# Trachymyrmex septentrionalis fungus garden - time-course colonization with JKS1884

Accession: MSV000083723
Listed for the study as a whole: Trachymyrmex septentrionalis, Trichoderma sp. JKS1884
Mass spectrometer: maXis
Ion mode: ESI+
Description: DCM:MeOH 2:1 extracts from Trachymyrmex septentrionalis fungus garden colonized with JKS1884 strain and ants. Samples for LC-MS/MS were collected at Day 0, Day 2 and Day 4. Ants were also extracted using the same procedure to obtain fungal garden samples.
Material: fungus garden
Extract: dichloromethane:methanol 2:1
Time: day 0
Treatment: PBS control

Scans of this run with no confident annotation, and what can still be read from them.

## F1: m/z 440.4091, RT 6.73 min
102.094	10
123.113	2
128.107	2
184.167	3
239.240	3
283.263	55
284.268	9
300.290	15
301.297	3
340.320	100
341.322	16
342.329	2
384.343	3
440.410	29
The ion is C27H54NO3+. A better scan would help confirm this.

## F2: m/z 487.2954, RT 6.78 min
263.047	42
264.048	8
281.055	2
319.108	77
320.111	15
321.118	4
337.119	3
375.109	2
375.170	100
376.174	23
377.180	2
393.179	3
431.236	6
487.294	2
Tentative composition C29H44O4P+. A better scan would help confirm this.

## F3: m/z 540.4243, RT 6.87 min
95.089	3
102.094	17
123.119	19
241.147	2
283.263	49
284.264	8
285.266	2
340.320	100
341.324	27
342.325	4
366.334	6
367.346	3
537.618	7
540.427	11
Tentative composition C31H58NO6+. A better scan would help confirm this.

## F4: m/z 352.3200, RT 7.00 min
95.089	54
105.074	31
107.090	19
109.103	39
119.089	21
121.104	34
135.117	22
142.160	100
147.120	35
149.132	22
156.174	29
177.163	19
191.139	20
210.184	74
Small ions: 156.174 C10H22N+, 142.160 C9H20N+, 135.117 C10H15+. Formula: undetermined. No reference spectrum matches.

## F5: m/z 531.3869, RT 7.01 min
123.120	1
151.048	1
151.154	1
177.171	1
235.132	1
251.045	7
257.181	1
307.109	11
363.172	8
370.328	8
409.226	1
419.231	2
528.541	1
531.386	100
Tentative composition C27H56NaO8+. This ion alone may not settle the call.

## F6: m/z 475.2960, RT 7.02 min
175.016	2
251.047	100	C12H12O4P+
252.050	11
253.052	1
269.056	3
307.109	84
308.111	14
309.116	2
325.119	2
363.172	52	C20H28O4P+
364.174	10
419.231	3
Ion C28H44O4P+, likely [M+H]+ of C28H43O4P; structure open. Likely class: Organic phosphoric acids and derivatives.
Chance of each structure for C28H43O4P [M+H]+: bis(2,4-ditert-butylphenyl) hydrogen phosphate, CC(C)(C)c1ccc(OP(=O)(O)Oc2ccc(C(C)(C)C)cc2C(C)(C)C)c(C(C)(C)C)c1, p=0.30; bis(2,6-ditert-butylphenyl) hydrogen phosphate, CC(C)(C)c1cccc(C(C)(C)C)c1OP(=O)(O)Oc1c(C(C)(C)C)cccc1C(C)(C)C, p=0.07; CC(C)(C)CC(C)(C)c1ccc(OP(=O)(O)Oc2ccc(C(C)(C)CC(C)(C)C)cc2)cc1, p=0.04; bis(3,5-ditert-butylphenyl) hydrogen phosphate, CC(C)(C)c1cc(OP(=O)(O)Oc2cc(C(C)(C)C)cc(C(C)(C)C)c2)cc(C(C)(C)C)c1, p=0.03; other, p=0.56

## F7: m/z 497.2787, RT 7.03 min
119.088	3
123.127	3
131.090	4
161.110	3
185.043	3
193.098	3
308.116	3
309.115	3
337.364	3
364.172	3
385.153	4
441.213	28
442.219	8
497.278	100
The ion is C28H43NaO4P+. This ion alone may not settle the call.

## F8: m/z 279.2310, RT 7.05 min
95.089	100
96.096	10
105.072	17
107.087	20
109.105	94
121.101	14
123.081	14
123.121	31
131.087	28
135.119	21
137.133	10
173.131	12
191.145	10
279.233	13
Small ions: 137.133 C10H17+. Formula: undetermined. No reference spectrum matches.

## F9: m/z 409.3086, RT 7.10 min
105.071	19	C8H9+
131.084	14
145.101	23	C11H13+
147.118	26	C11H15+
161.138	21
173.097	29	C12H13O+
195.118	18	C15H15+
213.164	14	C16H21+
225.120	15
237.161	26
267.175	26	C19H23O+
349.247	18
363.268	100	C26H35O+ (loss of C2H6O)
364.273	19
Tentative composition C28H41O2+.
Chance of each structure: CCOC1(Cc2ccccc2)CCC2(C)C(CCC3C4CCC(=O)C4(C)CCC32)C1 as [M+H]+, p=0.14; CC(C)C(C)C=CC(C)C1CCC2(O)C3=C(CCC12C)C1(C)CCC(O)CC12OC2C3O as [M+H-2H2O]+, p=0.04; other, p=0.82

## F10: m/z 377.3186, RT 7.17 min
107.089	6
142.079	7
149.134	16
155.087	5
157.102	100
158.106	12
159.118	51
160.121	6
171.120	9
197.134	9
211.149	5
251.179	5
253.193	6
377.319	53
Candidate ion formulas, none certain: C28H41+, score 0.69. Assuming C28H41+: fragments: 251.179 C19H23+, 211.149 C16H19+, 197.134 C15H17+, 159.118 C12H15+, 157.102 C12H13+, 155.087 C12H11+, 149.134 C11H17+. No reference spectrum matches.

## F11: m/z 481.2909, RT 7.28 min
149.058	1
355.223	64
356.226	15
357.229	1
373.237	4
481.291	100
Tentative composition C28H42NaO5+. A better scan would help confirm this.

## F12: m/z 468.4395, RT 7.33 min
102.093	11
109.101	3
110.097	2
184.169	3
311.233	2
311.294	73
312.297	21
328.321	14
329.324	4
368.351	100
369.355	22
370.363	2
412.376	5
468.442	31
Tentative composition C29H58NO3+. This spectrum alone may not be enough to confirm it.

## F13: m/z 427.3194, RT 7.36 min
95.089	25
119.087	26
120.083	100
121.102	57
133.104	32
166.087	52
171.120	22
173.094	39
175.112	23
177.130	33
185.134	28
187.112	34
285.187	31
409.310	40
Tentative composition C28H43O3+. Some main peaks are unassigned, so the spectrum may be mixed.

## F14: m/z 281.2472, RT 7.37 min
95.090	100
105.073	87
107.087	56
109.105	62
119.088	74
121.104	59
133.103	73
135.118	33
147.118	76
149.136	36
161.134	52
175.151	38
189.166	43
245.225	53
The ion is C18H33O2+. A better scan would help confirm this. Some main peaks are unassigned, so the spectrum may be mixed.

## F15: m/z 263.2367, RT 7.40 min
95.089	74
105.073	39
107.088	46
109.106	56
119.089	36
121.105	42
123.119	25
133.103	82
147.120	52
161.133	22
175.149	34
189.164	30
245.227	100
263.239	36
Tentative composition C18H31O+. This ion alone may not settle the call. Some main peaks are unassigned, so the spectrum may be mixed.

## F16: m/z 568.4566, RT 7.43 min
95.089	1
102.094	9
123.119	15
124.120	2
282.278	2
311.294	39
312.296	8
328.321	2
368.352	100	C23H46NO2+
369.357	24
370.364	3
394.370	5	C25H48NO2+
565.651	3
568.456	13	C33H62NO6+ (precursor)
Ion C33H62NO6+, likely [M+H]+ of C33H61NO6; structure open. A better scan would help confirm this.
Chance of each structure for C33H61NO6 [M+H]+: CCCCCCCCCCCCCCCCCC(=O)OCCN1C(C)(C)CC(OC(=O)CCC(=O)O)CC1(C)C (in silico), p=0.18; other, p=0.82

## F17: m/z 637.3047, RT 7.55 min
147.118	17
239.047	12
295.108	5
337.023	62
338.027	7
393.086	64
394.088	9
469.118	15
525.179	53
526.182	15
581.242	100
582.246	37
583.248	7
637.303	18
Tentative composition C33H51O8P2+.

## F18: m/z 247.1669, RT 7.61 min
107.055	6
121.066	9
124.089	100	C6H10N3+
125.092	11
137.062	4
148.088	20	C8H10N3+ (loss of C4H9N3)
149.093	4
160.116	5
165.114	13	C8H13N4+ (loss of C4H6N2)
177.009	5
178.094	6
206.135	4
217.056	5
Tentative composition C12H19N6+. This spectrum alone may not be enough to confirm it.

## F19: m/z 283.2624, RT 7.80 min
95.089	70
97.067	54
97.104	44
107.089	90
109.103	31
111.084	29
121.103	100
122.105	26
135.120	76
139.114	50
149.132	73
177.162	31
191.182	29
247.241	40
The ion is C18H35O2+. A better scan would help confirm this. Some main peaks are unassigned, so the spectrum may be mixed.

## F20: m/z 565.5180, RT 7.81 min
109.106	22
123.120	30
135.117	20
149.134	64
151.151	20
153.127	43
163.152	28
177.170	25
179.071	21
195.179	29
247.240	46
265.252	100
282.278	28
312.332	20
The ion is C36H69O4+.

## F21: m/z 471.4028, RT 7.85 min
97.067	19
97.104	19
107.089	41
121.102	32	C9H13+
123.118	21	C9H15+
125.100	18
135.119	41
163.148	100	C12H19+
181.159	55	C12H21O+
191.180	30	C14H23+
219.211	49	C16H27+
237.221	49	C16H29O+
417.371	20
435.382	19
[M+H]+ of C28H54O5; a weak lead is 14-(14-hydroxytetradecanoyloxy)tetradecanoic acid, O=C(O)CCCCCCCCCCCCCOC(=O)CCCCCCCCCCCCCO or something close to it.

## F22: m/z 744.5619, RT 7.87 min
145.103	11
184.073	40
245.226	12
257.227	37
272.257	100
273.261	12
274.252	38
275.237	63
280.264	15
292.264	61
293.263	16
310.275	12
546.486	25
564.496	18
Small ions: 145.103 C11H13+. Formula: undetermined. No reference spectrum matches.

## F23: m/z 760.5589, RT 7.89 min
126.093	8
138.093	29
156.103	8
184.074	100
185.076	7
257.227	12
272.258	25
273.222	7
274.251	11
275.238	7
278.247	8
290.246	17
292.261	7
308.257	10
Small ions: 156.103 C8H14NO2+, 138.093 C8H12NO+. Formula: undetermined. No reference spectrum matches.

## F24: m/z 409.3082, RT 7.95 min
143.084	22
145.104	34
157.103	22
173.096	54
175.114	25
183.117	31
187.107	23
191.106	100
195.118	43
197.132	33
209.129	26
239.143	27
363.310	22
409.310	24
Tentative composition C28H41O2+. A better scan would help confirm this.

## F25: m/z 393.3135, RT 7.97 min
157.101	41	C12H13+
183.118	27	C14H15+
195.117	27	C15H15+
207.117	19	C16H15+
209.132	46	C16H17+
211.147	24
221.134	22	C17H17+
223.148	38	C17H19+
234.140	30	C18H18+•
235.147	72
249.164	100	C19H21+
250.169	64
251.178	49
375.306	53	C28H39+ (loss of H2O)
Tentative composition C28H41O+.

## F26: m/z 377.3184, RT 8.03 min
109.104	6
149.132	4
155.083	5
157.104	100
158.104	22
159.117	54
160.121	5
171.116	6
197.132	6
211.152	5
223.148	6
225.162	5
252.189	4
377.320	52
Tentative composition C28H41+. A better scan would help confirm this. Some main peaks are unassigned, so the spectrum may be mixed.

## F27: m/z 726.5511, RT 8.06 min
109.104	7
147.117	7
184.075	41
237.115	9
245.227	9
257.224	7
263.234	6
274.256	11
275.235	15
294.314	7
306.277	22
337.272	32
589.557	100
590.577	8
Small ions: 147.117 C11H15+. Formula: undetermined. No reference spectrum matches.

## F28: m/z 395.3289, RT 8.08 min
157.102	57	C12H13+
169.102	33	C13H13+
171.119	36	C13H15+
183.117	43	C14H15+
185.133	31	C14H17+
197.132	46
199.148	78	C15H19+
209.133	37	C16H17+
211.148	100
213.163	55
223.149	36	C17H19+
225.164	42	C17H21+
251.179	79	C19H23+
253.195	49	C19H25+
The ion is C28H43O+. Likely class: Steroids and steroid derivatives.
Chance of each structure: Cerevisterol, CC(C)C(C)C=CC(C)C1CCC2C3=CC(O)C4(O)CC(O)CCC4(C)C3CCC21C as [M+H-2H2O]+, p=0.19; ergosta-5,7,22,24(28)-tetraen-3beta-ol, C=C(C=CC(C)C1CCC2C3=CC=C4CC(O)CCC4(C)C3CCC21C)C(C)C as [M+H]+, p=0.14; 2beta,3beta,12alpha-trihydroxyergosta-7,22-diene, CC(C)C(C)C=CC(C)C1CCC2C3=CCC4CC(O)C(O)CC4(C)C3CC(O)C21C as [M+H-2H2O]+, p=0.06; other, p=0.61

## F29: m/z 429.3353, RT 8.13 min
107.090	73
135.120	38
145.103	62	C11H13+
159.118	47	C12H15+
161.132	38	C12H17+
163.149	40	C12H19+
173.097	93	C12H13O+
175.113	100	C12H15O+
185.134	42	C14H17+
187.110	53
191.109	71
211.147	50
269.193	40
393.316	54	C28H41O+ (loss of 2 H2O)
Ion C28H45O3+, likely [M+H]+ of C28H44O3; structure open.
Chance of each structure for C28H44O3 [M+H]+: Ergosterol peroxide, CC(C)C(C)C=CC(C)C1CCC2C1(C)CCC1C23C=CC2(CC(O)CCC12C)OO3, p=0.30; CC(C)CC=CC(C)C1CCC2C1(C)CCC1C23C=CC2(CC(C)(O)CCC12C)OO3, p=0.09; CC(C)C(C)C=CC(C)C1CCC2(C)C1CCC1C3(C)CCC(O)CC34C=CC12OO4, p=0.04; other, p=0.57
